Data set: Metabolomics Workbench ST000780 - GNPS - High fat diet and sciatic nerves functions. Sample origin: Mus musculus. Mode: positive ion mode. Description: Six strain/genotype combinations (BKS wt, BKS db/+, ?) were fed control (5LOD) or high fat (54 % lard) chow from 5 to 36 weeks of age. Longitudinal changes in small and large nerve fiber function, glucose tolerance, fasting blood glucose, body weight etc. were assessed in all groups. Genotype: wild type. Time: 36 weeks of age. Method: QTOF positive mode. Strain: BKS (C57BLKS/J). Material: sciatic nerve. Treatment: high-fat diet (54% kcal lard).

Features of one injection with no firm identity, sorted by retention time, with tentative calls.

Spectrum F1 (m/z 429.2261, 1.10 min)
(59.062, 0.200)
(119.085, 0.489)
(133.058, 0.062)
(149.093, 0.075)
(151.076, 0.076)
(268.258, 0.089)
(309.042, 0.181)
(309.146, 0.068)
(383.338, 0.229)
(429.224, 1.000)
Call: Small ions: 151.076 C9H11O2+, 119.085 C9H11+. Formula: undetermined. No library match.

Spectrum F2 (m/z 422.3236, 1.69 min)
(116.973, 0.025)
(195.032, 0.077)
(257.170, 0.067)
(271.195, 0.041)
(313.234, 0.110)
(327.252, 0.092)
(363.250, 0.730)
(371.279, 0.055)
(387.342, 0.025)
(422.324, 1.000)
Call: Precursor loses C3H9N to 363.250. Likely the lipid CAR 16:0 (C23H45NO4, [M+Na]+). Another ion of the same compound would help confirm this.

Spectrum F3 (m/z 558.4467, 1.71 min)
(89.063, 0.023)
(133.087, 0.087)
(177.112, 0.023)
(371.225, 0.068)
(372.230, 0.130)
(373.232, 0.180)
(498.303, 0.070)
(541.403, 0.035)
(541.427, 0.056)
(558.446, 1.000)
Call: Ion formula probably C28H62NO9+. The selected precursor is its M+2 isotope peak.

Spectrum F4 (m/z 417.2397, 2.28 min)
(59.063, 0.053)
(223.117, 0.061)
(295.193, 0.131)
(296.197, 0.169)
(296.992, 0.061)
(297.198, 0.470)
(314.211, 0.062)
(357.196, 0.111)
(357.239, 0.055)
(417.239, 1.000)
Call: Ion formula probably C23H38KO4+. Another ion of the same compound would help confirm this.

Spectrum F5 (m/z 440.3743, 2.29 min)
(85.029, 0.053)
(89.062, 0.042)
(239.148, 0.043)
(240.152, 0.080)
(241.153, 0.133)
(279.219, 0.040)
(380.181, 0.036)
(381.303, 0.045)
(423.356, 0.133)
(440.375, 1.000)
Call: Precursor loses C3H9N to 381.303. Small ions: 85.029 C4H5O2+. Formula: undetermined. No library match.

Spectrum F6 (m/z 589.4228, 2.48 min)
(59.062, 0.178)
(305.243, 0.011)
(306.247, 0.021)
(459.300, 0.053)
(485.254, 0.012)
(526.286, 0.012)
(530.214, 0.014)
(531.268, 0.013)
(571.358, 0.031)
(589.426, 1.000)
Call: Ion formula probably C30H62NaO9+. Another ion of the same compound would help confirm this.

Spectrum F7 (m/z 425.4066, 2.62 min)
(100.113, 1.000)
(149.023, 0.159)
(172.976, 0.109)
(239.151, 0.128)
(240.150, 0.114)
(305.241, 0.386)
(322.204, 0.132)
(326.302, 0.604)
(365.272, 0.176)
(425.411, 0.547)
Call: Ion formula probably C26H53N2O2+. A better scan would help confirm this.

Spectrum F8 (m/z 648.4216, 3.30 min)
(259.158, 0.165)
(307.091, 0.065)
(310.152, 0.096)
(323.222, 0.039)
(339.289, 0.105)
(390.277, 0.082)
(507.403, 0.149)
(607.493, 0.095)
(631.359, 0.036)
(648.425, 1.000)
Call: Precursor loses C2H8NO4P to 507.403. Formula: undetermined. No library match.

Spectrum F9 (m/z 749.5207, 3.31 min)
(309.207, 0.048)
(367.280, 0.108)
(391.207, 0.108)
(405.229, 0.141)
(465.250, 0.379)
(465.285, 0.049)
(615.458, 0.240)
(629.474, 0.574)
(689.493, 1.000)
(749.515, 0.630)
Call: Candidate ion formulas, none certain: C42H74N2O7P+, score 0.10. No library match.

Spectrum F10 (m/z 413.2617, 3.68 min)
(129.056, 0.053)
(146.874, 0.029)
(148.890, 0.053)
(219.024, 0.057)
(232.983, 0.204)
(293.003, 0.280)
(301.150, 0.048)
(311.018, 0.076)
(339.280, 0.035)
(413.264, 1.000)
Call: Ion formula probably C24H38NaO4+.

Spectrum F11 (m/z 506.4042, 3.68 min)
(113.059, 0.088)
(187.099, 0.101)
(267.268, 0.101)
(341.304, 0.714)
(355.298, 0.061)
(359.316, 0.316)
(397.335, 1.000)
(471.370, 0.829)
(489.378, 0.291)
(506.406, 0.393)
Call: Precursor loses NH3 to 489.378, H2O + NH3 to 471.370. Likely formula C27H52O7 ([M+NH4]+, ion C27H56NO7+).

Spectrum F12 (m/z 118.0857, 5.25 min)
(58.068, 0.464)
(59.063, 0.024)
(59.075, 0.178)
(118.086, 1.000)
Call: Composition C5H12NO2+; not identified further.

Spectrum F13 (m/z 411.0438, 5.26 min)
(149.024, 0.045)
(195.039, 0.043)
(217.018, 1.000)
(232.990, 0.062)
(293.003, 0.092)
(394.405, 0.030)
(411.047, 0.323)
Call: Candidate ion formulas, none certain: C12H16N2O12P+, score 0.14. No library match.

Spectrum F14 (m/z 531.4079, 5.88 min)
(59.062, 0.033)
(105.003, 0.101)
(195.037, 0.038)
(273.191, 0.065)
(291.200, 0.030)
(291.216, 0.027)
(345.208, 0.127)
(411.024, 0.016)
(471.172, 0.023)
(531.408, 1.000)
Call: Assigned ions: 345.208 C18H33O4S+, 291.200 C15H31O3S+. [M+H]+ of C30H58O5S; probably CCCCCCCCCCCCOC(=O)CCSCCC(=O)OCCCCCCC(O)CCCCC or a near isomer.

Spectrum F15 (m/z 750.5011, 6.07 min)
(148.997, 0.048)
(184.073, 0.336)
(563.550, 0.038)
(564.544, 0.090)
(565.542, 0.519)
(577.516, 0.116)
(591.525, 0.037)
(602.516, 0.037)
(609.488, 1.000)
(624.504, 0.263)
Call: Precursor loses C2H8NO4P to 609.488. Candidate ion formulas, none certain: C40H74NNaO8P+, score 0.22. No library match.

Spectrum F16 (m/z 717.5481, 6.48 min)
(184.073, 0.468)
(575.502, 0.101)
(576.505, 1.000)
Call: Candidate ion formulas, none certain: C39H78N2O7P+, score 0.09. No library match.

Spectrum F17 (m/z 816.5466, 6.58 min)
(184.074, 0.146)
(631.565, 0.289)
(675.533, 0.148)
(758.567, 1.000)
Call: Precursor loses C2H8NO4P to 675.533. Main product ions: 631.565 C41H75O4+, 184.074 C5H15NO4P+. Ion formula probably C47H79NO8P+.

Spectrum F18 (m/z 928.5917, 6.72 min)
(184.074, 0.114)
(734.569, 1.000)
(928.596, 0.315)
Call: Tentatively the lipid SHexCer 42:2;O2 (C48H91NO11S, [M+K]+). Another ion of the same compound would help confirm this.

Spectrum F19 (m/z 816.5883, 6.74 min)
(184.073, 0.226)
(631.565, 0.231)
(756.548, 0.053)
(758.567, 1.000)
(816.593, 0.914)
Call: Ion formula probably C48H83NO7P+. Another ion of the same compound would help confirm this.

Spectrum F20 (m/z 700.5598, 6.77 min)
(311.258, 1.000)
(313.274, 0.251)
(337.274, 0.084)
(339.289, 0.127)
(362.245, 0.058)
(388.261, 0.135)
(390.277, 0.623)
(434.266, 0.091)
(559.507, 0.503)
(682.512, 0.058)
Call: Candidate ion formulas, none certain: C40H79NO6P+, score 0.38. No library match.

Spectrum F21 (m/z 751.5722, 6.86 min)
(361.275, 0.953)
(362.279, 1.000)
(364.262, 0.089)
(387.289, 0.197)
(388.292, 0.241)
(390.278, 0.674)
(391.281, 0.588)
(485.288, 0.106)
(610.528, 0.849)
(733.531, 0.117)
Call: Ion formula probably C42H80NaO9+. Another ion of the same compound would help confirm this.

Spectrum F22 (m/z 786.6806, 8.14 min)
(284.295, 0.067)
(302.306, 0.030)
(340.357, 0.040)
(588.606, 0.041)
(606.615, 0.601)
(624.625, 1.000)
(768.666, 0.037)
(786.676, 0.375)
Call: Ion formula probably C46H92NO8+. Another ion of the same compound would help confirm this.

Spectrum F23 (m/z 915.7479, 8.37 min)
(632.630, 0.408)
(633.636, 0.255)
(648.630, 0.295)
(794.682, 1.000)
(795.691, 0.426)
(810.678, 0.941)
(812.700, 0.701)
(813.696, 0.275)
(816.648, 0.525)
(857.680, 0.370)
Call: Main product ions: 857.680 C48H94N2O8P+, 816.648 C46H91NO8P+, 794.682 C48H93NO5P+, 648.630 C42H82NO3+. Ion formula probably C52H104N2O8P+.

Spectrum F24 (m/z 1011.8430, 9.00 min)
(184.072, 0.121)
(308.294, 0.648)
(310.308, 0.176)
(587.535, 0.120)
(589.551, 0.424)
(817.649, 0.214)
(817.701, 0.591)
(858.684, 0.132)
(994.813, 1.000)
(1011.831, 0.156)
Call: Likely formula C59H112NO8P ([M+NH4]+, ion C59H116N2O8P+).

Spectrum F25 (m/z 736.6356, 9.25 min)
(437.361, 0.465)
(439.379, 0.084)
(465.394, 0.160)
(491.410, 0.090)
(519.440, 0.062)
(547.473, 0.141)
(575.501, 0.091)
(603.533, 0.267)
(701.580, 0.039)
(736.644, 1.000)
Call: Candidate ion formulas, none certain: C45H87NO4P+, score 0.13. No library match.

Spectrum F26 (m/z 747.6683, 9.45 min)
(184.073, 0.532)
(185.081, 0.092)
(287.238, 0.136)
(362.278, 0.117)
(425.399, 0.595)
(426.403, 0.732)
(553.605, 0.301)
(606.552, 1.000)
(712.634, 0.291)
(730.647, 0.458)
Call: Precursor loses NH3 to 730.647, H2O + NH3 to 712.634. Formula: undetermined. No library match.

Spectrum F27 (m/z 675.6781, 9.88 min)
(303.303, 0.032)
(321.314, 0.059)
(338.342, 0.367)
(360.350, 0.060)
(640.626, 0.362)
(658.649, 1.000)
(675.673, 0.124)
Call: Candidate ion formulas, none certain: C44H87N2O2+, score 0.73. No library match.

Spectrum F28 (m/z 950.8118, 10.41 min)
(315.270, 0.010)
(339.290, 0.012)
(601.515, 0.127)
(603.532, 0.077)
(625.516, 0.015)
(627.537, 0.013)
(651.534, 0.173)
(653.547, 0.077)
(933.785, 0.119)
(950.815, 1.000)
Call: Fragments: 651.534 C43H71O4+, 627.537 C41H71O4+, 625.516 C41H69O4+, 603.532 C39H71O4+, 339.290 C21H39O3+, 315.270 C22H35O+. Composition C61H108NO6+; not identified further.

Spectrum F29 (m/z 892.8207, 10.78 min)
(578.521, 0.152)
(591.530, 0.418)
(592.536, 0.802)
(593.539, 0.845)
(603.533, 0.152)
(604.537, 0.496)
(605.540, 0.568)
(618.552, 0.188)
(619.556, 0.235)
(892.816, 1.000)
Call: Ion formula probably C56H108NO6+. The selected precursor is its M+2 isotope peak.

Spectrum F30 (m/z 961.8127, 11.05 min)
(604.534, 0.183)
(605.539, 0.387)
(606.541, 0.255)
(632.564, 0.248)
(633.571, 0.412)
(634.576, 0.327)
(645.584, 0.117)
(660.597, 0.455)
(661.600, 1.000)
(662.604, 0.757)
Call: Composition C61H110NaO6+; not identified further. Another ion of the same compound would help confirm this.
